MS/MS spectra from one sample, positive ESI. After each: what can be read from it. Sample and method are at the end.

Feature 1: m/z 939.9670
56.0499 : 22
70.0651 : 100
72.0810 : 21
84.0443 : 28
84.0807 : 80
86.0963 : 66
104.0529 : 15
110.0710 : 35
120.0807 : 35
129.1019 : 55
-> Fragments with one fitting formula: 129.1019 C6H13N2O+, 120.0807 C8H10N+, 110.0710 C5H8N3+, 86.0963 C5H12N+, 84.0807 C5H10N+, 84.0443 C4H6NO+, 72.0810 C4H10N+, 70.0651 C4H8N+, 56.0499 C3H6N+. Possible markers: 120.0807 (phenylalanine immonium), 110.0710 (histidine immonium), 86.0963 (leucine or isoleucine immonium). Retention 4.6 min.

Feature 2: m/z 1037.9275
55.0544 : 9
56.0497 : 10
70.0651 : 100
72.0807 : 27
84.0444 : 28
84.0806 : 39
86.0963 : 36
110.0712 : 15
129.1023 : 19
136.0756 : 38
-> Fragments with one fitting formula: 136.0756 C8H10NO+, 129.1023 C6H13N2O+, 110.0712 C5H8N3+, 86.0963 C5H12N+, 84.0806 C5H10N+, 84.0444 C4H6NO+, 72.0807 C4H10N+, 70.0651 C4H8N+, 56.0497 C3H6N+, 55.0544 C4H7+. Possible markers: 136.0756 (tyrosine immonium), 110.0712 (histidine immonium), 86.0963 (leucine or isoleucine immonium). Retention 4.7 min.

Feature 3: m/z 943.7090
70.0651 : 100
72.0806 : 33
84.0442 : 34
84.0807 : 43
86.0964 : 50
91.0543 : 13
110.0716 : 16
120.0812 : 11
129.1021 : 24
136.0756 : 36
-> Fragments with one fitting formula: 136.0756 C8H10NO+, 129.1021 C6H13N2O+, 120.0812 C8H10N+, 91.0543 C7H7+, 86.0964 C5H12N+, 84.0807 C5H10N+, 84.0442 C4H6NO+, 72.0806 C4H10N+, 70.0651 C4H8N+. Possible markers: 136.0756 (tyrosine immonium), 86.0964 (leucine or isoleucine immonium), 84.0807 (lysine or pipecolate immonium). Retention 4.7 min.

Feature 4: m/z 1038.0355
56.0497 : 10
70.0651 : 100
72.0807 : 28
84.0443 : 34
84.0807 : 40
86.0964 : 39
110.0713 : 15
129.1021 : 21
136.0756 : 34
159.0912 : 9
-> Fragments with one fitting formula: 159.0912 C10H11N2+, 136.0756 C8H10NO+, 129.1021 C6H13N2O+, 110.0713 C5H8N3+, 86.0964 C5H12N+, 84.0807 C5H10N+, 84.0443 C4H6NO+, 72.0807 C4H10N+, 70.0651 C4H8N+, 56.0497 C3H6N+. Possible markers: 136.0756 (tyrosine immonium), 110.0713 (histidine immonium), 86.0964 (leucine or isoleucine immonium). Retention 4.7 min.

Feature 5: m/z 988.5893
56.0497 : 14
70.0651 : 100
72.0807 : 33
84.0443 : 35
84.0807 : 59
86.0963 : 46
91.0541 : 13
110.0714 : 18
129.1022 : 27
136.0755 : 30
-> Fragments with one fitting formula: 136.0755 C8H10NO+, 129.1022 C6H13N2O+, 110.0714 C5H8N3+, 91.0541 C7H7+, 86.0963 C5H12N+, 84.0807 C5H10N+, 84.0443 C4H6NO+, 72.0807 C4H10N+, 70.0651 C4H8N+, 56.0497 C3H6N+. Possible markers: 136.0755 (tyrosine immonium), 110.0714 (histidine immonium), 86.0963 (leucine or isoleucine immonium). Retention 4.7 min.

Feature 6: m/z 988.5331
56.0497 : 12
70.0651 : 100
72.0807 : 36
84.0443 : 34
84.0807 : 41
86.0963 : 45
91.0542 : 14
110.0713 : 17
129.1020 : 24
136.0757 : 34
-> Fragments with one fitting formula: 136.0757 C8H10NO+, 129.1020 C6H13N2O+, 110.0713 C5H8N3+, 91.0542 C7H7+, 86.0963 C5H12N+, 84.0807 C5H10N+, 84.0443 C4H6NO+, 72.0807 C4H10N+, 70.0651 C4H8N+, 56.0497 C3H6N+. Possible markers: 136.0757 (tyrosine immonium), 110.0713 (histidine immonium), 86.0963 (leucine or isoleucine immonium). Retention 4.7 min.

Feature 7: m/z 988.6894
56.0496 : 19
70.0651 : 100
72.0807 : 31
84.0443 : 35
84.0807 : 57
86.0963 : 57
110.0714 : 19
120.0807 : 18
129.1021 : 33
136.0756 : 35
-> Fragments with one fitting formula: 136.0756 C8H10NO+, 129.1021 C6H13N2O+, 120.0807 C8H10N+, 110.0714 C5H8N3+, 86.0963 C5H12N+, 84.0807 C5H10N+, 84.0443 C4H6NO+, 72.0807 C4H10N+, 70.0651 C4H8N+, 56.0496 C3H6N+. Possible markers: 136.0756 (tyrosine immonium), 120.0807 (phenylalanine immonium), 110.0714 (histidine immonium). Retention 4.7 min.

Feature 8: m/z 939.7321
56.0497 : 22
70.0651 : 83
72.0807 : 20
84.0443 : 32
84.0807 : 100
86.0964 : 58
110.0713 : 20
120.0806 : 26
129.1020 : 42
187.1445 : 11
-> Fragments with one fitting formula: 129.1020 C6H13N2O+, 120.0806 C8H10N+, 110.0713 C5H8N3+, 86.0964 C5H12N+, 84.0807 C5H10N+, 84.0443 C4H6NO+, 72.0807 C4H10N+, 70.0651 C4H8N+, 56.0497 C3H6N+. Possible markers: 120.0806 (phenylalanine immonium), 110.0713 (histidine immonium), 86.0964 (leucine or isoleucine immonium). Retention 4.7 min.

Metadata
Organism: Mus musculus
MS platform: Q Exactive
This injection: material: kidney; extract: 70% methanol; genotype: wild type
Data set: BAAT knockout mouse metabolome
Accession: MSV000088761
